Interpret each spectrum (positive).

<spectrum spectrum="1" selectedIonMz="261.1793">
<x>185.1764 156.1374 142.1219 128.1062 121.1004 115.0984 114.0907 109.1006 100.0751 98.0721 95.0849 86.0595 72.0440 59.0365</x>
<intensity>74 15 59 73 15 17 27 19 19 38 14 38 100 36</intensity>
<ion>"" "C9H18NO+ (C3H7NO3 lost)" "C8H16NO+ (C4H9NO3 lost)" "C7H14NO+ (C5H11NO3 lost)" "C9H13+ (C3H12N2O4 lost)" "" "C6H12NO+ (C6H13NO3 lost)" "C8H13+ (C4H12N2O4 lost)" "C5H10NO+ (C7H15NO3 lost)" "" "C7H11+ (C5H14N2O4 lost)" "C4H8NO+ (C8H17NO3 lost)" "C3H6NO+ (C9H19NO3 lost)" ""</ion>
</spectrum>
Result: Likely formula C12H24N2O4 ([M+H]+, ion C12H25N2O4+). (p = 0.88). Retention time: 545 s.

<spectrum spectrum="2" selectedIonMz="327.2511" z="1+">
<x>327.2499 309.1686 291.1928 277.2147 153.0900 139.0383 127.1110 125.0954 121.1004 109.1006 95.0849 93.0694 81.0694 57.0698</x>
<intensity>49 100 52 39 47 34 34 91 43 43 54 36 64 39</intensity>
<ion>"C19H35O4+ precursor" "" "" "C18H29O2+ (CH6O2 lost)" "C9H13O2+ (C10H22O2 lost)" "C7H7O3+ (C12H28O lost)" "C8H15O+" "C8H13O+" "C9H13+" "C8H13+" "C7H11+" "C7H9+" "C6H9+" "C4H9+"</ion>
</spectrum>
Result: Likely formula C19H34O4 ([M+H]+, ion C19H35O4+). (p = 0.94). Retention time: 535 s.

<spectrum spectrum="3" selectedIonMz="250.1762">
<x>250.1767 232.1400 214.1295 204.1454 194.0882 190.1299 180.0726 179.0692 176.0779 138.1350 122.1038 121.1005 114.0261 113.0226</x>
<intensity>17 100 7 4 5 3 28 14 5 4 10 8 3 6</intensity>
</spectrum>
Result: Ion formula C13H25NNaO2+; adduct and structure open. This ion alone may not settle the call. Much of the strong signal is not assigned to this ion. Retention time: 544 s.

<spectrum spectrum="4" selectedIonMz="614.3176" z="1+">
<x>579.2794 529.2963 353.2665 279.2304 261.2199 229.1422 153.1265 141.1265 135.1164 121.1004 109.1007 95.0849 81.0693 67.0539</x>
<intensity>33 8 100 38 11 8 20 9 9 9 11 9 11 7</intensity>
<ion>"C27H47O11S+ (H2O + NH3 lost)" "C27H45O10+ (H7NO2S lost)" "C21H37O4+" "C18H31O2+" "C18H29O+" "C12H21O4+" "C10H17O+" "C9H17O+" "C10H15+" "C9H13+" "C8H13+" "C7H11+" "C6H9+" "C5H7+"</ion>
</spectrum>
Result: Likely formula C27H48O12S ([M+NH4]+, ion C27H52NO12S+). (p = 0.79). Retention time: 529 s.

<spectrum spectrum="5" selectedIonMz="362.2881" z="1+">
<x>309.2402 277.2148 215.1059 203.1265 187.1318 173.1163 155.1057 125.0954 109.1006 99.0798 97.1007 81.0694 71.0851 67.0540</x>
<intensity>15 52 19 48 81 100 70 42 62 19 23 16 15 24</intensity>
<ion>"C19H33O3+ (2 H2O + NH3 lost)" "C18H29O2+ (CH11NO3 lost)" "" "C10H19O4+ (C9H21NO lost)" "C10H19O3+ (C9H21NO2 lost)" "C9H17O3+ (C10H23NO2 lost)" "C9H15O2+" "C8H13O+" "C8H13+" "C6H11O+" "C7H13+" "C6H9+" "C5H11+" "C5H7+"</ion>
</spectrum>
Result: Likely formula C19H36O5 ([M+NH4]+, ion C19H40NO5+). (p = 0.96). Retention time: 514 s.

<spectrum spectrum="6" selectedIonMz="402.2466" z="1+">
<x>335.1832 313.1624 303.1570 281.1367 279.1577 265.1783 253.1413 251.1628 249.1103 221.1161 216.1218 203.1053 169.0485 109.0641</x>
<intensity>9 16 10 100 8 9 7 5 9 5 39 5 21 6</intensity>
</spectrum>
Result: Ion formula C20H36NO7+; adduct and structure open. Much of the strong signal is not assigned to this ion. Retention time: 545 s.

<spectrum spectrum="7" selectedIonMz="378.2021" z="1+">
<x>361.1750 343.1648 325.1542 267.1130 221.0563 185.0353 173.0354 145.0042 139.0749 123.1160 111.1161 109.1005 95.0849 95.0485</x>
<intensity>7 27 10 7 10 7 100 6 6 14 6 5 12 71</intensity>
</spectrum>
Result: Tentative formulas, best first: C17H33NO6P+ 0.58. Under C17H33NO6P+: main product ions: 361.1750 C17H30O6P+, 343.1648 C17H28O5P+, 325.1542 C17H26O4P+, 267.1130 C14H20O3P+, 221.0563 C8H14O5P+, 185.0353 C8H10O3P+, 173.0354 C7H10O3P+, 145.0042 C5H6O3P+, 139.0749 C8H11O2+, 123.1160 C9H15+, 111.1161 C8H15+, 109.1005 C8H13+, 95.0849 C7H11+, 95.0485 C6H7O+. Neutral losses: H2O + NH3 to 343.1648. Retention time: 542 s.

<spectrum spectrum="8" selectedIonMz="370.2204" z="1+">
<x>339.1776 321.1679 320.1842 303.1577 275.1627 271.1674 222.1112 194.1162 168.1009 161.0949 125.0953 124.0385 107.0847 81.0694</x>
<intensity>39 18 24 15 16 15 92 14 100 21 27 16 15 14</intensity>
<ion>"C18H27O6+ (CH5N lost)" "C18H25O5+ (CH7NO lost)" "C18H26NO4+ (CH6O2 lost)" "C18H23O4+ (CH9NO2 lost)" "C17H23O3+ (C2H9NO3 lost)" "C18H23O2+ (CH9NO4 lost)" "C12H16NO3+ (C7H16O3 lost)" "C11H16NO2+ (C8H16O4 lost)" "C9H14NO2+" "C11H13O+" "C8H13O+" "C6H6NO2+" "C8H11+" "C6H9+"</ion>
</spectrum>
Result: Tentative composition C19H32NO6+. (p = 0.82). Retention time: 533 s.

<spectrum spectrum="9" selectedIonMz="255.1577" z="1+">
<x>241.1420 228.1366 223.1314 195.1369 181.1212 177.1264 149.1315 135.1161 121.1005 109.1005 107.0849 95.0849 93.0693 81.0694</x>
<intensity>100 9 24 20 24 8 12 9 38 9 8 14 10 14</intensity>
<ion>"C13H21O4+ (CH2 lost)" "" "C13H19O3+ (CH4O lost)" "C12H19O2+ (C2H4O2 lost)" "C11H17O2+ (C3H6O2 lost)" "C12H17O+ (C2H6O3 lost)" "C11H17+ (C3H6O4 lost)" "C10H15+ (C4H8O4 lost)" "C9H13+ (C5H10O4 lost)" "C8H13+ (C6H10O4 lost)" "C8H11+ (C6H12O4 lost)" "C7H11+ (C7H12O4 lost)" "C7H9+ (C7H14O4 lost)" "C6H9+ (C8H14O4 lost)"</ion>
</spectrum>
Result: Likely formula C14H22O4 ([M+H]+, ion C14H23O4+). (p = 0.78). Retention time: 528 s.

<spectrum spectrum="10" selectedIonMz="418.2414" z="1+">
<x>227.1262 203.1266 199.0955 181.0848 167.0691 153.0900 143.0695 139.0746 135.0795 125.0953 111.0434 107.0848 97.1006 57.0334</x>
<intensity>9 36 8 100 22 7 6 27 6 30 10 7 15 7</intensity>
<ion>"C12H19O4+ (C8H17NO4 lost)" "C10H19O4+" "C10H15O4+" "C10H13O3+" "C9H11O3+" "C9H13O2+" "C7H11O3+" "C8H11O2+" "C9H11O+" "C8H13O+" "C6H7O2+" "C8H11+" "C7H13+" "C3H5O+"</ion>
</spectrum>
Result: Likely formula C20H32O8 ([M+NH4]+, ion C20H36NO8+). (p = 0.89). Retention time: 549 s.

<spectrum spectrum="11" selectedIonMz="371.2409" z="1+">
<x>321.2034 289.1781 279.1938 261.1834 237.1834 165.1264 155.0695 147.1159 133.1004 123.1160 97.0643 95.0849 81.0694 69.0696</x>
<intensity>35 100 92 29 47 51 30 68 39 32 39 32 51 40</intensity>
<ion>"C19H29O4+ (CH6O2 lost)" "C18H25O3+ (C2H10O3 lost)" "C17H27O3+ (C3H8O3 lost)" "C17H25O2+ (C3H10O4 lost)" "C15H25O2+ (C5H10O4 lost)" "C11H17O+" "C8H11O3+" "C11H15+" "C10H13+" "C9H15+" "C6H9O+" "C7H11+" "C6H9+" "C5H9+"</ion>
</spectrum>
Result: Likely formula C20H34O6 ([M+H]+, ion C20H35O6+). (p = 0.85). Retention time: 547 s.

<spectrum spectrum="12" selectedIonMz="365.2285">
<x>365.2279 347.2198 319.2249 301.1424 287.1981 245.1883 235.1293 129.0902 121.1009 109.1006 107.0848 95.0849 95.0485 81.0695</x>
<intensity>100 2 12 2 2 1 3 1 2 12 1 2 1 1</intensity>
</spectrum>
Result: Small ions: 129.0902 C7H13O2+, 121.1009 C9H13+, 109.1006 C8H13+, 107.0848 C8H11+, 95.0849 C7H11+, 95.0485 C6H7O+, 81.0695 C6H9+. Retention time: 541 s.

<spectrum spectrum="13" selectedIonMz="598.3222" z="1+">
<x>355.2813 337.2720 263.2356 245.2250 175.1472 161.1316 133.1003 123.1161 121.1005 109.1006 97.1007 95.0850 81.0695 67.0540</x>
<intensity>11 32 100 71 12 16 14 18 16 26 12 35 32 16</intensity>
<ion>"C21H39O4+" "C21H37O3+" "C18H31O+" "C18H29+" "C13H19+" "C12H17+" "C10H13+" "C9H15+" "C9H13+" "C8H13+" "C7H13+" "C7H11+" "C6H9+" "C5H7+"</ion>
</spectrum>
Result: Tentatively the lipid SQMG 18:2 (C27H48O11S, [M+NH4]+). (p = 0.57). Retention time: 516 s.

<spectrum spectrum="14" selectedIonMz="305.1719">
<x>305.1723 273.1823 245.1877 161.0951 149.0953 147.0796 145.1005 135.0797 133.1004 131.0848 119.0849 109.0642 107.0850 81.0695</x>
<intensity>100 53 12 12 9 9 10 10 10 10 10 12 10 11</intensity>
<ion>"C18H25O4+ precursor" "" "" "C11H13O+ (C7H12O3 lost)" "C10H13O+ (C8H12O3 lost)" "C10H11O+ (C8H14O3 lost)" "C11H13+ (C7H12O4 lost)" "C9H11O+ (C9H14O3 lost)" "C10H13+ (C8H12O4 lost)" "C10H11+ (C8H14O4 lost)" "C9H11+ (C9H14O4 lost)" "C7H9O+ (C11H16O3 lost)" "C8H11+ (C10H14O4 lost)" "C6H9+"</ion>
</spectrum>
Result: Ion formula C18H25O4+; adduct and structure open. (p = 0.98). Retention time: 526 s.

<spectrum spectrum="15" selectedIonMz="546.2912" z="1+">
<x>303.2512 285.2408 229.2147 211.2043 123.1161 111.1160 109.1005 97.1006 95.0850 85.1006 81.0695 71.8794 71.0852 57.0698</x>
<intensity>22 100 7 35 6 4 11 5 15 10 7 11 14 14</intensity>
<ion>"C17H35O4+" "C17H33O3+" "C14H29O2+" "C14H27O+" "C9H15+" "" "C8H13+" "C7H13+" "C7H11+" "C6H13+" "C6H9+" "" "C5H11+" "C4H9+"</ion>
</spectrum>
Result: Tentatively the lipid SQMG 14:0 (C23H44O11S, [M+NH4]+). (p = 0.66). Retention time: 548 s.

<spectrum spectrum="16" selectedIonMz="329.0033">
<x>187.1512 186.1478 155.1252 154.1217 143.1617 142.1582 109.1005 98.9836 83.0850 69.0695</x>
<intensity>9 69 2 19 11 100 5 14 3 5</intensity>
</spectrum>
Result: Small ions: 69.0695 C5H9+. Retention time: 519 s.

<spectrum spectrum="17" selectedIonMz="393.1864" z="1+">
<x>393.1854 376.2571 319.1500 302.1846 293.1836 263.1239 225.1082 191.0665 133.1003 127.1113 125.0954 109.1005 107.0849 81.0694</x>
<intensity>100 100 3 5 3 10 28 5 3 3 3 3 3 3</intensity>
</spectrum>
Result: Ion formula C19H30NaO7+; adduct and structure open. This ion alone may not settle the call. Retention time: 512 s.

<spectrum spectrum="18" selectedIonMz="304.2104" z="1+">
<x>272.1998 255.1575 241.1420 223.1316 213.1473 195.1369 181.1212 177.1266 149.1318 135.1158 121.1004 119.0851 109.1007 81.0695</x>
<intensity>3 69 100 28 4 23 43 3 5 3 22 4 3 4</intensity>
<ion>"" "C14H23O4+ (CH7NO lost)" "C13H21O4+ (C2H9NO lost)" "C13H19O3+ (C2H11NO2 lost)" "" "C12H19O2+ (C3H11NO3 lost)" "" "" "C11H17+ (C4H13NO5 lost)" "" "C9H13+ (C6H17NO5 lost)" "" "" ""</ion>
</spectrum>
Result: Likely formula C15H26O5 ([M+NH4]+, ion C15H30NO5+). (p = 0.75). Retention time: 527 s.

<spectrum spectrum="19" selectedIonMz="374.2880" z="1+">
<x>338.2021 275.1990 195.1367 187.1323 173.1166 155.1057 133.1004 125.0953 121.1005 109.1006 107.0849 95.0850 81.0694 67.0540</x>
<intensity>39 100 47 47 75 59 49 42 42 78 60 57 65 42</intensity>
<ion>"" "C18H27O2+ (C2H13NO3 lost)" "C12H19O2+ (C8H21NO3 lost)" "C10H19O3+ (C10H21NO2 lost)" "C9H17O3+" "C9H15O2+" "C10H13+" "C8H13O+" "C9H13+" "C8H13+" "C8H11+" "C7H11+" "C6H9+" "C5H7+"</ion>
</spectrum>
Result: Likely formula C20H36O5 ([M+NH4]+, ion C20H40NO5+). (p = 0.81). Retention time: 544 s.

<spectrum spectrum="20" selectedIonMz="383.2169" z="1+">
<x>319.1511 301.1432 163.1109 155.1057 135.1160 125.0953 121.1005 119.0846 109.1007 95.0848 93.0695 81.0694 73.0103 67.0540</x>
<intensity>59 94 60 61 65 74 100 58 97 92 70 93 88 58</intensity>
<ion>"" "" "C11H15O+" "C9H15O2+" "C10H15+" "C8H13O+" "C9H13+" "C9H11+" "C8H13+" "C7H11+" "C7H9+" "C6H9+" "" "C5H7+"</ion>
</spectrum>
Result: Tentative composition C19H36KO5+. This ion alone may not settle the call. (p = 0.59). Retention time: 545 s.

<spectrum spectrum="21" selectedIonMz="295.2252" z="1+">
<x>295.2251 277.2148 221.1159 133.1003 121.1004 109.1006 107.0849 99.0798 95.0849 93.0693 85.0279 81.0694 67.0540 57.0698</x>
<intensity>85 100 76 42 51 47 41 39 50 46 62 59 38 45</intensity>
<ion>"C18H31O3+ precursor" "C18H29O2+ (H2O lost)" "" "C10H13+ (C8H18O3 lost)" "C9H13+ (C9H18O3 lost)" "C8H13+ (C10H18O3 lost)" "C8H11+ (C10H20O3 lost)" "C6H11O+ (C12H20O2 lost)" "C7H11+" "C7H9+" "C4H5O2+" "C6H9+" "C5H7+" "C4H9+"</ion>
</spectrum>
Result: Ion formula C18H31O3+; adduct and structure open. This scan alone may not settle the call. (p = 0.98). Retention time: 539 s.

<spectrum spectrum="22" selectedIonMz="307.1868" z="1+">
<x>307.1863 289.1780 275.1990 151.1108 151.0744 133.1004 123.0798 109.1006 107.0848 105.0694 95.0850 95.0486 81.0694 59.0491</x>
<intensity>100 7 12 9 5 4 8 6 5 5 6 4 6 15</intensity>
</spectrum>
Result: Small ions: 151.1108 C10H15O+, 123.0798 C8H11O+, 109.1006 C8H13+, 107.0848 C8H11+, 105.0694 C8H9+, 95.0850 C7H11+, 95.0486 C6H7O+, 81.0694 C6H9+, 59.0491 C3H7O+. Retention time: 513 s.

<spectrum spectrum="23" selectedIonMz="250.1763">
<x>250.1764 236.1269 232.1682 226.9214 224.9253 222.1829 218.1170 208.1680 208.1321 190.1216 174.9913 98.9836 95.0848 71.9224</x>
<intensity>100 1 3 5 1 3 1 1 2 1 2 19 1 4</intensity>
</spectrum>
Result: Ion formula C13H25NNaO2+; adduct and structure open. This ion alone may not settle the call. Retention time: 518 s.

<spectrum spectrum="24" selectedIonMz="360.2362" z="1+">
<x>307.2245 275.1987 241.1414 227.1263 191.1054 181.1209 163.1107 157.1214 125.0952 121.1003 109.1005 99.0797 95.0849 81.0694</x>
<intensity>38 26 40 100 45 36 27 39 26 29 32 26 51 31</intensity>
<ion>"" "" "C13H21O4+ (C5H13NO2 lost)" "C12H19O4+ (C6H15NO2 lost)" "C12H15O2+ (C6H19NO4 lost)" "C11H17O2+ (C7H17NO4 lost)" "C11H15O+ (C7H19NO5 lost)" "C9H17O2+" "C8H13O+" "C9H13+" "C8H13+" "C6H11O+" "C7H11+" "C6H9+"</ion>
</spectrum>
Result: Tentative composition C18H34NO6+. (p = 0.79). Retention time: 546 s.

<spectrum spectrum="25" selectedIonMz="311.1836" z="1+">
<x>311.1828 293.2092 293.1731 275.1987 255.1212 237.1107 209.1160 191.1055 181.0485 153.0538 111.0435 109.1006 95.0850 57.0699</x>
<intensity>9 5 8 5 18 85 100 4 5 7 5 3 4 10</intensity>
<ion>"C17H27O5+ precursor" "" "C17H25O4+ (H2O lost)" "" "C13H19O5+ (C4H8 lost)" "C13H17O4+ (C4H10O lost)" "C12H17O3+ (C5H10O2 lost)" "C12H15O2+ (C5H12O3 lost)" "C9H9O4+ (C8H18O lost)" "C8H9O3+ (C9H18O2 lost)" "C6H7O2+" "" "C7H11+" "C4H9+"</ion>
</spectrum>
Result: Likely formula C17H26O5 ([M+H]+, ion C17H27O5+). (p = 0.88). Retention time: 514 s.

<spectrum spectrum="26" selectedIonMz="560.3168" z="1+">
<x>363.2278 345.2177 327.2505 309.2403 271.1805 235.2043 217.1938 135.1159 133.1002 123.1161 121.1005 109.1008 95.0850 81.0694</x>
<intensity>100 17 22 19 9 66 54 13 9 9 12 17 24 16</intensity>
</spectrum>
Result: Tentative formulas, best first: C24H51NO11P+ 0.16; C29H47NNaO8+ 0.13. Small ions: 135.1159 C10H15+, 133.1002 C10H13+, 123.1161 C9H15+, 121.1005 C9H13+, 109.1008 C8H13+, 95.0850 C7H11+, 81.0694 C6H9+. Retention time: 535 s.

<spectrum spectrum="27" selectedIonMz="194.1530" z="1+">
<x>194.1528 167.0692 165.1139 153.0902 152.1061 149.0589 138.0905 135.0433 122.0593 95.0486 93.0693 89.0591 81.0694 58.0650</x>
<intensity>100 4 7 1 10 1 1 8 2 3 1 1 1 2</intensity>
<ion>"C12H20NO+ precursor" "" "C10H15NO+•" "" "C9H14NO+ (C3H6 lost)" "" "C8H12NO+ (C4H8 lost)" "" "C7H8NO+ (C5H12 lost)" "C6H7O+ (C6H13N lost)" "C7H9+ (C5H11NO lost)" "" "C6H9+ (C6H11NO lost)" "C3H8N+ (C9H12O lost)"</ion>
</spectrum>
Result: Likely formula C12H19NO ([M+H]+, ion C12H20NO+). (p = 0.83). Retention time: 542 s.

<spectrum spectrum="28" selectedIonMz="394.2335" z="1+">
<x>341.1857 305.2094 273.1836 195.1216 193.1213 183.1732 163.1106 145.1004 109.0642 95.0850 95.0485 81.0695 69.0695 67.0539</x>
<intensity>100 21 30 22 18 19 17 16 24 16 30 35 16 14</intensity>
<ion>"C19H30ClO3+ (2 H2O + NH3 lost)" "" "" "C8H19O5+ (C11H18ClN lost)" "C12H17O2+" "C12H23O+" "C11H15O+" "C11H13+" "C7H9O+" "C7H11+" "C6H7O+" "C6H9+" "C5H9+" "C5H7+"</ion>
</spectrum>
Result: Tentative composition C19H37ClNO5+. (p = 0.82). Retention time: 519 s.

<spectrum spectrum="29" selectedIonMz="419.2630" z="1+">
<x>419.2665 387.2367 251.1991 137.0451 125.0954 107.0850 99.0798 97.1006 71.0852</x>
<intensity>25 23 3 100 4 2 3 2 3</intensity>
<ion>"C22H35N4O4+ precursor" "C21H31N4O3+ (CH4O lost)" "" "C5H5N4O+" "" "" "" "" ""</ion>
</spectrum>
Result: Likely formula C22H34N4O4 ([M+H]+, ion C22H35N4O4+). (p = 0.87). Retention time: 522 s.

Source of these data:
Source given for the study: environmental samples
Study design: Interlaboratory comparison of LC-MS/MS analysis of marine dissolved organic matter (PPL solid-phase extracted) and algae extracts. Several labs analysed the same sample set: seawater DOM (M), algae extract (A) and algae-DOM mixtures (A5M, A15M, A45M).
Sample metadata: material: algae extract; method: laboratory 30; extract: PPL solid-phase extraction
Study: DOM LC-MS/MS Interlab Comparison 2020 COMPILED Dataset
